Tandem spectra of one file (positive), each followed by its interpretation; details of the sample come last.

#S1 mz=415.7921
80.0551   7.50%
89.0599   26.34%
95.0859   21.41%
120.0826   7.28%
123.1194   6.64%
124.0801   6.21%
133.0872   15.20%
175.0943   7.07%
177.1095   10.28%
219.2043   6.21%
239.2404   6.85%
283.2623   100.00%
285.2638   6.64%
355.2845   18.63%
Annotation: Small ions: 95.0859 C7H11+, 89.0599 C4H9O2+. Often a marker: 89.0599 (polyethylene glycol unit); isomers are possible. Retention time: 450 s.

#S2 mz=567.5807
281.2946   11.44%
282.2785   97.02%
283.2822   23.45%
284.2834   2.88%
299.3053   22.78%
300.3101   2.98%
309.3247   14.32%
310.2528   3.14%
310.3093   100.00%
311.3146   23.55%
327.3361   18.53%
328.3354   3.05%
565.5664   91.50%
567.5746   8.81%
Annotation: Ranked ion formulas (unconfirmed): C36H75N2O2+ (73% of fragment height). Retention time: 561 s.

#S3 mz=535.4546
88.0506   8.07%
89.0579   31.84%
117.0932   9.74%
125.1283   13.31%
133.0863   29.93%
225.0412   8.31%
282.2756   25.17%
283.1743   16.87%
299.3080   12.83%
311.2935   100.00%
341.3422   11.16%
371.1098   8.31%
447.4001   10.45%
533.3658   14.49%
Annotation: Best ion formula, uncertain: C30H63O7+. This scan alone may not settle the call. Some main peaks are unassigned, so the spectrum may be mixed. Retention time: 512 s.

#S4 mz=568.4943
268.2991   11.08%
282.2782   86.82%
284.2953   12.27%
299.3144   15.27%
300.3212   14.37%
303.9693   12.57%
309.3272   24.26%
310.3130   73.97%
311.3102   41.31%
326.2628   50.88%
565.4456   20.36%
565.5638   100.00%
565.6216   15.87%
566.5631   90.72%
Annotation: Best ion formula, uncertain: C34H66NO5+. Some main peaks are unassigned, so the spectrum may be mixed. Retention time: 586 s.

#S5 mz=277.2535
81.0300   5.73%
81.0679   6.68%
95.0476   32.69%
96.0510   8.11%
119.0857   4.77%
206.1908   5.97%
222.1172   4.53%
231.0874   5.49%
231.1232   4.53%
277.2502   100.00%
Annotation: The ion is C19H33O+. This scan alone may not settle the call. Retention time: 448 s.

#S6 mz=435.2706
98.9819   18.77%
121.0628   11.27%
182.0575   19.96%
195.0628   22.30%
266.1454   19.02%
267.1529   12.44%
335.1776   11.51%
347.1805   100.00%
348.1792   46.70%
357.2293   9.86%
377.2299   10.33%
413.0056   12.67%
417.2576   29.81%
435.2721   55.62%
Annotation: Precursor loses H2O to 417.2576. Retention time: 370 s.

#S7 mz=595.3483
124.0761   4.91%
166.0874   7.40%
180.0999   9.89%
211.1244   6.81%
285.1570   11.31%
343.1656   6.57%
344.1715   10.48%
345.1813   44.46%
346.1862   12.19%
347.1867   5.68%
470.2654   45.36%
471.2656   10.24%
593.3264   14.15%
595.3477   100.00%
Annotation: Best ion formula, uncertain: C33H47N4O6+. Likely class: Tetrapyrroles and derivatives. Retention time: 230 s.
Peak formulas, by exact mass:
  124.0761 = C7H10NO+
  285.1570 = C14H23NO5+•
  343.1656 = C19H23N2O4+
  344.1715 = C19H24N2O4+•
  345.1813 = C19H25N2O4+
  471.2656 = C30H35N2O3+ loss of C3H12N2O3
  595.3477 = precursor

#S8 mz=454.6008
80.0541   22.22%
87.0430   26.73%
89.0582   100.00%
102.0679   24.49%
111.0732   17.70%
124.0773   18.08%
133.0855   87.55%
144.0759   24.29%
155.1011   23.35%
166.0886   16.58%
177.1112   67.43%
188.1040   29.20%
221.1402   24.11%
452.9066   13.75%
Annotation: Small ions: 144.0759 C5H10N3O2+, 87.0430 C4H7O2+. Retention time: 227 s.

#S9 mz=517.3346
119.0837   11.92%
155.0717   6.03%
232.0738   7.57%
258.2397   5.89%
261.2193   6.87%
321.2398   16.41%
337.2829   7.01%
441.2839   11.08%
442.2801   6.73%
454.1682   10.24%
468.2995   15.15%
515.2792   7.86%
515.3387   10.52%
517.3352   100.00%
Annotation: Unassigned. Retention time: 362 s.

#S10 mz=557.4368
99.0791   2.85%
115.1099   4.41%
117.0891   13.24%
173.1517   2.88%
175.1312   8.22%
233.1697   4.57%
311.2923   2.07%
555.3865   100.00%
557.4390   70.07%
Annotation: Best ion formula, uncertain: C30H62NaO7+. Another ion of the same compound would help confirm this. Some main peaks are unassigned, so the spectrum may be mixed. Retention time: 512 s.

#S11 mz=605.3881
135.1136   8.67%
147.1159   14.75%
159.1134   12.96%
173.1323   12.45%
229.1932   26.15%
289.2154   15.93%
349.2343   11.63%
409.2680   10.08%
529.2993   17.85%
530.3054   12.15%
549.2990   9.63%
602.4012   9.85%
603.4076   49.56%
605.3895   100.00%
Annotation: The ion is C29H58NaO11+. Another ion of the same compound would help confirm this. Retention time: 361 s.

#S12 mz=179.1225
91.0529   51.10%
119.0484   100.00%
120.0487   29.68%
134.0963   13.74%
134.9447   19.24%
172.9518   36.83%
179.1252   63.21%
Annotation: Precursor loses C3H9N to 120.0487. Retention time: 113 s.

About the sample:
Source: Homo sapiens
Instrument: maXis impact HD
Preparation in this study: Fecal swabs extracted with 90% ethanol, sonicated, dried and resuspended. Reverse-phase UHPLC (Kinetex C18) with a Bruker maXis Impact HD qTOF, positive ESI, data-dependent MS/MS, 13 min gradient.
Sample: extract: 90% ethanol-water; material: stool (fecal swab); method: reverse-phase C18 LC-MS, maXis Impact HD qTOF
Data set: American Gut Phase 1 - Metabolomics
Tags: human, stool, fecal, metabolome
